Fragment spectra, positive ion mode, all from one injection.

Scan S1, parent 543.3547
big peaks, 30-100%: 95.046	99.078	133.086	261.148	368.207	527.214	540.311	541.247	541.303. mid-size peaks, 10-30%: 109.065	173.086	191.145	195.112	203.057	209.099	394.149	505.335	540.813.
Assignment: Fragments with one fitting formula: 133.086 C6H13O3+, 109.065 C7H9O+. Possible markers: 133.086 (polyethylene glycol unit). Eluted at 257 s.

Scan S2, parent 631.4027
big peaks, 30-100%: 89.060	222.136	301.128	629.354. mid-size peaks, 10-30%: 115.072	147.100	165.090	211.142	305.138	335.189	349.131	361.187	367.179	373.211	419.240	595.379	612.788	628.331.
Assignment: Precursor loses 2 H2O to 595.379. Fragments with one fitting formula: 89.060 C4H9O2+. Possible markers: 89.060 (polyethylene glycol unit). Eluted at 259 s.

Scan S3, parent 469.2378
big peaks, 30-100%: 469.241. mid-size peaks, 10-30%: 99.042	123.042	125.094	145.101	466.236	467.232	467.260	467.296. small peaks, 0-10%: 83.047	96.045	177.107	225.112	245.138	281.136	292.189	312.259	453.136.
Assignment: Fragments with one fitting formula: 145.101 C11H13+, 96.045 C5H6NO+. Eluted at 262 s.

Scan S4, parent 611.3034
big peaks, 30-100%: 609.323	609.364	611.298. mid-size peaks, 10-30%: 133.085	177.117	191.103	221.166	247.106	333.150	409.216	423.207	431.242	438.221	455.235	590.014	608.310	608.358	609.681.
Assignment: No confident match or formula. Eluted at 270 s.

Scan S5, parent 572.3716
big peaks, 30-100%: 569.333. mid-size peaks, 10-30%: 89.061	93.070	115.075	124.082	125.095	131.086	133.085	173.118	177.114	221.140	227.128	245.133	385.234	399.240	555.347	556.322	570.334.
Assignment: Fragments with one fitting formula: 173.118 C9H17O3+, 115.075 C6H11O2+, 93.070 C7H9+. Eluted at 296 s.

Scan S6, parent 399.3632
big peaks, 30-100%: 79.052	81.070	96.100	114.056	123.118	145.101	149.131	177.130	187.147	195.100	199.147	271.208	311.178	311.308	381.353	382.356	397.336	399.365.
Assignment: Tentative composition C28H47O+. This scan alone may not settle the call. Eluted at 517 s.

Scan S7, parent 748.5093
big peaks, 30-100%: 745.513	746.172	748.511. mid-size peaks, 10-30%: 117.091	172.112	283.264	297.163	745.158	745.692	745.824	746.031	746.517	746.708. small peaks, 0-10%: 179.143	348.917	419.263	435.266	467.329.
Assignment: Fragments with one fitting formula: 172.112 C12H14N+, 117.091 C6H13O2+. Eluted at 565 s.
